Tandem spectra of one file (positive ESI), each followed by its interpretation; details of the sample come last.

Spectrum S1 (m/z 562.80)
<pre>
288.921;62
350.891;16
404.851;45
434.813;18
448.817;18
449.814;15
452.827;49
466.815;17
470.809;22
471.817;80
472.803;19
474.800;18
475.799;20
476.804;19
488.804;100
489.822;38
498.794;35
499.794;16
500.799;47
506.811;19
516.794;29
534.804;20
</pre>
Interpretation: Likely inorganic or metal-containing ion. Observed at 9.6 min.

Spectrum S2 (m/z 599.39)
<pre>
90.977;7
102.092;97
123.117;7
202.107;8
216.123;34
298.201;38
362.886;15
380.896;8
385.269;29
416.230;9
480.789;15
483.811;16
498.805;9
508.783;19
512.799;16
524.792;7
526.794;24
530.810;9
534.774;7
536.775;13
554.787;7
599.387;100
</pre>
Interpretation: By mass alone: 123.117 C9H15+, 102.092 C5H12NO+. Observed at 8.9 min.

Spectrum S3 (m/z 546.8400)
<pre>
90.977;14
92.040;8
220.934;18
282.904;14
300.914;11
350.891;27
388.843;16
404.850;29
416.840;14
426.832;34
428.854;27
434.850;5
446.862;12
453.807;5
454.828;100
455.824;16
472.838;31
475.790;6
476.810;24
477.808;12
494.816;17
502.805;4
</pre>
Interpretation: Likely inorganic or metal-containing ion. Observed at 9.2 min.

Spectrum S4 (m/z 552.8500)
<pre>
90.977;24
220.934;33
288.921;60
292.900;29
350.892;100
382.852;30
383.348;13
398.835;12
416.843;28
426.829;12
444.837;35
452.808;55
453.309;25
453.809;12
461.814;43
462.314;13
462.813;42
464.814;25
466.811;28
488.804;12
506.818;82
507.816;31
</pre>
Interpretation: Likely inorganic or metal-containing ion. Observed at 9.0 min.

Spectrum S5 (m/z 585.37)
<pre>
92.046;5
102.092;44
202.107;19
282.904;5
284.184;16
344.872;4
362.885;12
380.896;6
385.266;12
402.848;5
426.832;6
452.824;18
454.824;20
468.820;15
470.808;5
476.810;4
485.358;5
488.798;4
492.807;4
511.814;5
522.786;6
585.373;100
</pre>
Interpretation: By mass alone: 102.092 C5H12NO+. Observed at 8.5 min.

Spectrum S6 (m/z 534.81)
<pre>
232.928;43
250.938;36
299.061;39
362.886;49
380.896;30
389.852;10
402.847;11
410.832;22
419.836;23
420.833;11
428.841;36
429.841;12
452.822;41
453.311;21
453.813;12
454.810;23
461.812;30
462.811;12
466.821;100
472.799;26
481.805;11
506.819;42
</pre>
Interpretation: Likely inorganic or metal-containing ion. Observed at 9.1 min.

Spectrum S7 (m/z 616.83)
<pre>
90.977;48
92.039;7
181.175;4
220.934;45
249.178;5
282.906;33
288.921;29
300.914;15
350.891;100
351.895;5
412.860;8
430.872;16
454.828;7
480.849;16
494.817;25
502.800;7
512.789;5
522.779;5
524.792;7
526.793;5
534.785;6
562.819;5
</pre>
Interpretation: Likely inorganic or metal-containing ion. Observed at 9.4 min.

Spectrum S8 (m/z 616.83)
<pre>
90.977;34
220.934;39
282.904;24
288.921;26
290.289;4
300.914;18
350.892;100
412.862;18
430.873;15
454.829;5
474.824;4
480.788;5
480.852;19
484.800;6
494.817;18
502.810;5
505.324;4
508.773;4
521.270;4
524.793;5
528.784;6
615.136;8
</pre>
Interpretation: Likely inorganic or metal-containing ion. Observed at 8.8 min.

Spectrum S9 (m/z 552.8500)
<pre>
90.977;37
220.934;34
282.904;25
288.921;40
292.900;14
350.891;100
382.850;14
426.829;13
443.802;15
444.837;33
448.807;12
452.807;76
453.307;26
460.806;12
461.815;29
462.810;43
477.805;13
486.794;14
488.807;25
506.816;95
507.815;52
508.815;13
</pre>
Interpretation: Likely inorganic or metal-containing ion. Observed at 8.6 min.

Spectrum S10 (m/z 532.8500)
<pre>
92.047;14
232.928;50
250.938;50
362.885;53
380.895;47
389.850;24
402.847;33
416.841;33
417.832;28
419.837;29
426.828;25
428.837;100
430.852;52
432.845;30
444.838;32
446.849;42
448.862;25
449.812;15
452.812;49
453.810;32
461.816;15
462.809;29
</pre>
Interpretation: Likely inorganic or metal-containing ion. Observed at 9.3 min.

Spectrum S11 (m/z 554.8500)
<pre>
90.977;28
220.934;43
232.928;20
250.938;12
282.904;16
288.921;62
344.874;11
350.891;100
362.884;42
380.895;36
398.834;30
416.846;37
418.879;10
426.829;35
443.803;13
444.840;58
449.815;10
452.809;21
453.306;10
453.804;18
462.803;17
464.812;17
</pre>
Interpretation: Likely inorganic or metal-containing ion. Observed at 9.5 min.

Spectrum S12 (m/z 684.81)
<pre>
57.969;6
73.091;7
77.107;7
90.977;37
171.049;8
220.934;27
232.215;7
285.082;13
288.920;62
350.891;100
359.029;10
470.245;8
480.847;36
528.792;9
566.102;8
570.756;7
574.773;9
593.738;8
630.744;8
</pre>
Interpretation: Likely inorganic or metal-containing ion. Observed at 8.9 min.

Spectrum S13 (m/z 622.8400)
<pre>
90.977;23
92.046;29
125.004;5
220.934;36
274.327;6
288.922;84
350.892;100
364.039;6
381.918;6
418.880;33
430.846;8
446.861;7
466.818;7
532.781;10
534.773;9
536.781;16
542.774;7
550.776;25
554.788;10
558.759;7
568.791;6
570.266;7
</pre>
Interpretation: Likely inorganic or metal-containing ion. Observed at 8.6 min.

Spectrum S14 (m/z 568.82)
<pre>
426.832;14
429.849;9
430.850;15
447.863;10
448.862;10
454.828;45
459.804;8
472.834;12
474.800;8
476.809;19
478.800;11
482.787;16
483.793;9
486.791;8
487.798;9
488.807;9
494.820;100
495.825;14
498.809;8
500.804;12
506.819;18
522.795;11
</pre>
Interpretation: Likely inorganic or metal-containing ion. Observed at 9.2 min.

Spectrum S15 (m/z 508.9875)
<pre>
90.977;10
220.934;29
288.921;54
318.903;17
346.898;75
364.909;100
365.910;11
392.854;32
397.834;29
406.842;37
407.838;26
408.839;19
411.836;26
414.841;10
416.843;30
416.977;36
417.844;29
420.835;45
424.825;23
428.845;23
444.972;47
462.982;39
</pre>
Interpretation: Likely inorganic or metal-containing ion. Observed at 9.6 min.

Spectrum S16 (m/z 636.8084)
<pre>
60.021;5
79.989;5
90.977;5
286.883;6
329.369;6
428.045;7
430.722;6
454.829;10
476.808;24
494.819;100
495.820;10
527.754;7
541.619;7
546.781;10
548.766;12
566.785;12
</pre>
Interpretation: Likely inorganic or metal-containing ion. Observed at 8.5 min.

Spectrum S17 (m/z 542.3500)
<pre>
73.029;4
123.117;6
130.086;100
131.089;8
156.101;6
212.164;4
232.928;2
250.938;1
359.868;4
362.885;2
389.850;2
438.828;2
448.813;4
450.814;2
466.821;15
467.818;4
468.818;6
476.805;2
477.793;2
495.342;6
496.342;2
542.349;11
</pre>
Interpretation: By mass alone: 123.117 C9H15+. Observed at 8.5 min.

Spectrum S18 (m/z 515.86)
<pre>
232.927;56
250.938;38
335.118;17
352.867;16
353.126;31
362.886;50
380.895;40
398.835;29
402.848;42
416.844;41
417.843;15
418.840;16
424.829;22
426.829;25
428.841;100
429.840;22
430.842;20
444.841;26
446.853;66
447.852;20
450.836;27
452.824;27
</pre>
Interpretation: Likely inorganic or metal-containing ion. Observed at 8.6 min.

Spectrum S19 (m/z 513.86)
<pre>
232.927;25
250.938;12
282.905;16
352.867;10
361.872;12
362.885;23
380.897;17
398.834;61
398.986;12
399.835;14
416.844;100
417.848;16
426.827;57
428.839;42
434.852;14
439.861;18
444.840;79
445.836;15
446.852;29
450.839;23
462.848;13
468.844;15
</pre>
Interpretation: Likely inorganic or metal-containing ion. Observed at 9.4 min.

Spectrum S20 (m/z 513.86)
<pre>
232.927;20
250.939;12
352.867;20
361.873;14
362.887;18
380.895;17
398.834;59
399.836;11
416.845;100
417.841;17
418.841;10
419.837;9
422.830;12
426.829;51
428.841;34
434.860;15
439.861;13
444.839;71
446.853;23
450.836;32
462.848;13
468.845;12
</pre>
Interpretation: Likely inorganic or metal-containing ion. Observed at 8.7 min.

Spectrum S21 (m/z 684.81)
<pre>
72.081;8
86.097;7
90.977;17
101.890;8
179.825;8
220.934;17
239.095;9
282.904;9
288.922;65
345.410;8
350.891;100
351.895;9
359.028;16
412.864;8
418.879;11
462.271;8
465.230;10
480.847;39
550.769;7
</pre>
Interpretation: Likely inorganic or metal-containing ion. Observed at 9.6 min.

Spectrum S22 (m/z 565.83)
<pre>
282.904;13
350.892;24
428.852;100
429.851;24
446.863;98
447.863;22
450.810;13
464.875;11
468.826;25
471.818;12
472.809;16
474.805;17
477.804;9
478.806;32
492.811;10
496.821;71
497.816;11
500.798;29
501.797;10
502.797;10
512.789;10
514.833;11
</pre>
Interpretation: Likely inorganic or metal-containing ion. Observed at 9.0 min.

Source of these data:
Source: Nostoc punctiforme
Acquired on: Q Exactive
Preparation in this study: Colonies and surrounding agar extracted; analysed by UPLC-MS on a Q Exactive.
Strain: ATCC 29133 (PCC 73102)
Genotype: pks2 knockout
Extract: colony and surrounding agar
Data set: Nostoc punctiforme ATCC 29133
Repository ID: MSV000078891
